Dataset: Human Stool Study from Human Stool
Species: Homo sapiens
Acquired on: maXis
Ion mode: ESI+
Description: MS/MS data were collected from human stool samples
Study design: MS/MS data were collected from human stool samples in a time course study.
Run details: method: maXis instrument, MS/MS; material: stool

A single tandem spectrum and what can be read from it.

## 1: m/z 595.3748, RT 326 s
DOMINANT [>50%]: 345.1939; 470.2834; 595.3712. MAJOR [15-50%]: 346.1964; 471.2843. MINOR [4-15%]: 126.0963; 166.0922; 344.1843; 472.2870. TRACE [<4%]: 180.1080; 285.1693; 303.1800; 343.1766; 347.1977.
No annotation.
